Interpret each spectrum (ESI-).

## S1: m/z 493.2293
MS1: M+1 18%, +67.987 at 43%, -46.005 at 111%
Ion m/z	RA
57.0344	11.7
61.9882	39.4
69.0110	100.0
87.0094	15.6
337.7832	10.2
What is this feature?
Low-mass fragments fit 87.0094 C3H3O3-, 57.0344 C3H5O-. Retention time: 16.3 min. Energy setting: 30.

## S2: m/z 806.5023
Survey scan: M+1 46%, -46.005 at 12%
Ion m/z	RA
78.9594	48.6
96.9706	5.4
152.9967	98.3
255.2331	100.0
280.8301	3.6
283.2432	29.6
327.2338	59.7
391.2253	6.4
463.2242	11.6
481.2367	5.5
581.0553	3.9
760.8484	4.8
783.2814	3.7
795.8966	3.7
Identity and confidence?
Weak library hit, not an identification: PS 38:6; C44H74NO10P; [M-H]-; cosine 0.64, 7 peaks. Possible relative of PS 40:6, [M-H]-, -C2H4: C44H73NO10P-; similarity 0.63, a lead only. Retention time: 16.9 min. Energy setting: 30.

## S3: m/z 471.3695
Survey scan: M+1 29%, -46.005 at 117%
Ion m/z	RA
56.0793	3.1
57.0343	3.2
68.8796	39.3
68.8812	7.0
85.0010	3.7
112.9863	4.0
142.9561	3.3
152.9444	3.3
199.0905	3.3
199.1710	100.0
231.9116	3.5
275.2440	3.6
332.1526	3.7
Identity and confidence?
Ion formula probably C27H51O6-. (p = 0.76). Retention time: 16.8 min. Energy setting: 30.
Assigned peaks: m/z 199.1710 C12H23O2-

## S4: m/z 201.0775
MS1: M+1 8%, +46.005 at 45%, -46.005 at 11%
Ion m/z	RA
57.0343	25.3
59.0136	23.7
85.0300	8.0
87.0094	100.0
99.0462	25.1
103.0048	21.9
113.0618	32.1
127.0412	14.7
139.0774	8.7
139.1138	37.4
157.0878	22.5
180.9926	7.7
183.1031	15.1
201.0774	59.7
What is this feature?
Ion formula probably C9H13O5-. (p = 0.85). Retention time: 17.1 min. Energy setting: 30.
Assigned peaks: m/z 201.0774 precursor; m/z 157.0878 C8H13O3- (loss of CO2); m/z 139.0774 C8H11O2- (loss of CH2O3); m/z 113.0618 C6H9O2- (loss of C3H4O3); m/z 99.0462 C5H7O2-; m/z 87.0094 C3H3O3-; m/z 85.0300 C4H5O2-; m/z 59.0136 C2H3O2-; m/z 57.0343 C3H5O-

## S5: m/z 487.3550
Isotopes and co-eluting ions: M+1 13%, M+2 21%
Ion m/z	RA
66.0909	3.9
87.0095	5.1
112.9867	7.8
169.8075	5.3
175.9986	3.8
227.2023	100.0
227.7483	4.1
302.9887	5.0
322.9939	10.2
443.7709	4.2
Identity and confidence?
Low-mass fragments fit 87.0095 C3H3O3-. Ranked ion formulas (unconfirmed): C29H47N2O4- (score 0.23, explains 46%). Retention time: 16.9 min. Energy setting: 30.

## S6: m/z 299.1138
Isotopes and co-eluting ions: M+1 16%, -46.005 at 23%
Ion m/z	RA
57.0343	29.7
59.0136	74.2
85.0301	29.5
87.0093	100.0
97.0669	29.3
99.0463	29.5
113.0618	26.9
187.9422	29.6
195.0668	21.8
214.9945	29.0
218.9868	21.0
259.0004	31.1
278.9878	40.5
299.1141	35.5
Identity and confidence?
Ion formula C14H19O7-; adduct and structure open. Retention time: 17.0 min. Energy setting: 30.

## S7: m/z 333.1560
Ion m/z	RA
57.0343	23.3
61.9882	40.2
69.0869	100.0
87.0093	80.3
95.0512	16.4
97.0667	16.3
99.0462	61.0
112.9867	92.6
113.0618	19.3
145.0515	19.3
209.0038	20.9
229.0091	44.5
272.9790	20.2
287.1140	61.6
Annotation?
Neutral losses: C2H6O to 287.1140. Low-mass fragments fit 97.0667 C6H9O-, 87.0093 C3H3O3-, 57.0343 C3H5O-. The spectrum may be mixed. Retention time: 16.1 min. Energy setting: 30.

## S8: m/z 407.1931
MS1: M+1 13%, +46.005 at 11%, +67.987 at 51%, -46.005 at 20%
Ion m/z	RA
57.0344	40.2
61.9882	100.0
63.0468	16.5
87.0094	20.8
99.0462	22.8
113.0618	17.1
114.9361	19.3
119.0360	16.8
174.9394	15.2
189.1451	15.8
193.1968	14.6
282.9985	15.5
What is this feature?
Ion formula probably C18H31O10-. This scan alone may not settle the call. Some main peaks are unassigned, so the spectrum may be mixed. Retention time: 16.5 min. Energy setting: 30.

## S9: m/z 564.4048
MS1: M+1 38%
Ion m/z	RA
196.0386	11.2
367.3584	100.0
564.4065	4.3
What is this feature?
Tentatively the lipid LPE 24:0 (C29H60NO7P, [M-H]-). (p = 0.60). Retention time: 16.8 min. Energy setting: 30.
Assigned peaks: m/z 564.4065 precursor; m/z 367.3584 C24H47O2-; m/z 196.0386 C5H11NO5P-

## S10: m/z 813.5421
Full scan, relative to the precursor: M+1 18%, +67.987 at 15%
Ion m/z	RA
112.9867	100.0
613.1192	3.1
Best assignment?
Ion formula probably C41H79N2NaO10P-. Another ion of the same compound would help confirm this. (p = 0.75). Retention time: 16.8 min. Energy setting: 30.
Assigned peaks: m/z 112.9867 C2H2NaO4-

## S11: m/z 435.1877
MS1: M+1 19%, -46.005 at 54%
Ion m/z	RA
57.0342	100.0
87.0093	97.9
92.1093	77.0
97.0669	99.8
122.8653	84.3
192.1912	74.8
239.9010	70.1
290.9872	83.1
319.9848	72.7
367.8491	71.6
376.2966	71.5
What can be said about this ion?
Ion formula probably C19H31O11-. Another ion of the same compound would help confirm this. Some main peaks are unassigned, so the spectrum may be mixed. Retention time: 17.0 min. Energy setting: 30.

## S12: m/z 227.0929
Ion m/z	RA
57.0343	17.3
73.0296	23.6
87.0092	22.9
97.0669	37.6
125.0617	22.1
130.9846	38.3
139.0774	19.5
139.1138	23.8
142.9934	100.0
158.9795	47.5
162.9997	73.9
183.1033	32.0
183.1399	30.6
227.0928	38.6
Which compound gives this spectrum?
Ion formula C11H15O5-; adduct and structure open. Another ion of the same compound would help confirm this. The spectrum may be mixed. Retention time: 16.2 min. Energy setting: 30.

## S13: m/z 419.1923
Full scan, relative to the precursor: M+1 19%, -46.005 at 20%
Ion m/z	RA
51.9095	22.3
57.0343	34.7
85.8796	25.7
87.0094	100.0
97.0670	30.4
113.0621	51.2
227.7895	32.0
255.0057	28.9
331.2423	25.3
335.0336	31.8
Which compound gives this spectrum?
Ion formula probably C19H31O10-. Retention time: 17.1 min. Energy setting: 30.

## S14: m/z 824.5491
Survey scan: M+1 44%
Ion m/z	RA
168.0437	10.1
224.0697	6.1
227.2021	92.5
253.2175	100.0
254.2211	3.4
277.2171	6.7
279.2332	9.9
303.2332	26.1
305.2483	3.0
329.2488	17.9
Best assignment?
Ion C45H79NO10P-, likely [M+HCOO]- of C44H78NO8P; structure open. Likely class: Glycerophospholipids. (p = 0.85). Retention time: 16.5 min. Energy setting: 30.
Assigned peaks: m/z 329.2488 C22H33O2-; m/z 303.2332 C20H31O2-; m/z 279.2332 C18H31O2-; m/z 277.2171 C18H29O2-; m/z 253.2175 C16H29O2-; m/z 227.2021 C14H27O2-; m/z 224.0697 C7H15NO5P-; m/z 168.0437 C4H11NO4P-

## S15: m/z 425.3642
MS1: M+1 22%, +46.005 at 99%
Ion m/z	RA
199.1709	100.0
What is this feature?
Tentatively 2-hydroxy myristic acid-C12:0, CCCCCCCCCCCC(=O)OC(CCCCCCCCCCC)CC(=O)O or a related isomer (C26H50O4, [M-H]-). (p = 0.59). Retention time: 16.8 min. Energy setting: 30.
Candidates for C26H50O4 [M-H]-, with the chance of each: 2-hydroxy myristic acid-C12:0, CCCCCCCCCCCC(=O)OC(CCCCCCCCCCC)CC(=O)O: 17%; 2-dodecanoyloxytetradecanoic acid, CCCCCCCCCCCCC(OC(=O)CCCCCCCCCCC)C(=O)O: 11%; 8-dodecanoyloxytetradecanoic acid, CCCCCCCCCCCC(=O)OC(CCCCCC)CCCCCCC(=O)O: 10%; 14-dodecanoyloxytetradecanoic acid, CCCCCCCCCCCC(=O)OCCCCCCCCCCCCCC(=O)O: 3%; other: 59%
Assigned peaks: m/z 199.1709 C12H23O2-

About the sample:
Organism: Homo sapiens
Acquired on: Thermo Q Exactive Orbitrap
This injection: strain: MiaPaCa-2; extract: methanol/MTBE/water lipid extraction (upper MTBE phase); material: pancreatic cancer cells; chromatography: Reversed phase; Cadenza CD-C18 HPLC column (3.0 μm) 2.0 mm i.d. x 150 mm length (Imtakt, CD025)
Study: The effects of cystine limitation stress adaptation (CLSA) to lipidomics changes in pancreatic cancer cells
